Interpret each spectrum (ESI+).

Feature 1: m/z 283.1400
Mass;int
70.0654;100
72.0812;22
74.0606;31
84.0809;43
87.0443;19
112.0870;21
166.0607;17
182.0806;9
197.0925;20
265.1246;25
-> By mass alone: 112.0870 C5H10N3+, 87.0443 C4H7O2+, 84.0809 C5H10N+, 74.0606 C3H8NO+, 72.0812 C4H10N+, 70.0654 C4H8N+. Candidate ion formulas, none certain: C12H19N4O4+ (82% of fragment height). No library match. tR 0.4 min.

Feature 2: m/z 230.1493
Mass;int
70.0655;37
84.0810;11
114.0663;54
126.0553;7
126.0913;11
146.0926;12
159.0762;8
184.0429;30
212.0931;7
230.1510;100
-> By mass alone: 159.0762 C6H11N2O3+, 146.0926 C5H12N3O2+, 126.0913 C7H12NO+, 126.0553 C6H8NO2+, 114.0663 C4H8N3O+, 84.0810 C5H10N+, 70.0655 C4H8N+. No confident formula. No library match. tR 0.6 min.

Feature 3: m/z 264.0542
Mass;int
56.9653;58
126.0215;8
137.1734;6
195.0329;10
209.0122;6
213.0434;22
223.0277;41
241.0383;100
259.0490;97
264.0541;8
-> Likely metal adduct ion. (p = 0.74). tR 2.6 min.

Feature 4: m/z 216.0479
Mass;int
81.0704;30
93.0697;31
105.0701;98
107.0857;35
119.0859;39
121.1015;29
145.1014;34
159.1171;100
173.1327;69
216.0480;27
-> Best ion formula, uncertain: C6H11NNaO6+. Another ion of the same compound would help confirm this. tR 4.2 min.

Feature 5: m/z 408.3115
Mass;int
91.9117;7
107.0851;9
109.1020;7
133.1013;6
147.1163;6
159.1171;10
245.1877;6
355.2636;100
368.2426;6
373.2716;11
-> Likely formula C24H38O4 ([M+NH4]+, ion C24H42NO4+). Class: Steroids and steroid derivatives. (p = 0.91). tR 4.3 min.
Candidates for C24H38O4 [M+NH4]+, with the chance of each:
Apocholic acid, CC(CCC(=O)O)C1CCC2=C3CCC4CC(O)CCC4(C)C3CC(O)C21C: 0.30
7alpha-hydroxy-3-oxo-5beta-cholan-24-oate, CC(CCC(=O)O)C1CCC2C3C(O)CC4CC(=O)CCC4(C)C3CCC12C: 0.24
CC(CCC(=O)O)C1CCC2C3CC(=O)C4CC(O)CCC4(C)C3CCC12C: 0.09
3beta-Hydroxy-11-oxo-5beta-cholan-24-oic Acid, CC(CCC(=O)O)C1CCC2C3CCC4CC(O)CCC4(C)C3C(=O)CC12C: 0.03
something else: 0.34
Annotated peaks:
107.0851: C8H11+
109.1020: C8H13+
133.1013: C10H13+
147.1163: C11H15+
159.1171: C12H15+
355.2636: C24H35O2+ (2 H2O + NH3 lost)

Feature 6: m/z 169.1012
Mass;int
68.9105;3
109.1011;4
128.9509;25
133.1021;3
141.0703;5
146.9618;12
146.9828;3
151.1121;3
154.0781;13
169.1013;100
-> Best ion formula, uncertain: C13H13+. May be an in-source fragment. tR 4.3 min.

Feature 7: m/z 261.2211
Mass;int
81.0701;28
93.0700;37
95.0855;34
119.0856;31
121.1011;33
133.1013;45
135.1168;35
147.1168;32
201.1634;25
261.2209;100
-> Composition C18H29O+; not identified further. A better scan would help confirm this. (p = 0.98). tR 4.4 min.
Annotated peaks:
81.0701: C6H9+ (C12H20O lost)
93.0700: C7H9+ (C11H20O lost)
95.0855: C7H11+ (C11H18O lost)
119.0856: C9H11+ (C9H18O lost)
121.1011: C9H13+ (C9H16O lost)
133.1013: C10H13+ (C8H16O lost)
135.1168: C10H15+ (C8H14O lost)
147.1168: C11H15+ (C7H14O lost)
201.1634: C15H21+ (C3H8O lost)
261.2209: C18H29O+ precursor

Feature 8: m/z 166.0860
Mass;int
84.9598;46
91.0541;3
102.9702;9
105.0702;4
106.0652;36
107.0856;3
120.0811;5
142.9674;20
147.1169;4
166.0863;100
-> Likely formula C9H11NO2 ([M+H]+, ion C9H12NO2+). tR 4.5 min.

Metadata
Organism: Mus musculus
Instrument: Q Exactive
Social defeat: SHC
Method: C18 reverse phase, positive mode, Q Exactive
Strain: C57BL/6N
Latitude and longitude as deposited: 40.10 N, 107.25 W
Material: feces
Treatment: vehicle (borate-buffered saline)
Time: day -1
Setting: normal light:dark cycle
Project: ONR Primary - Stool
Accession: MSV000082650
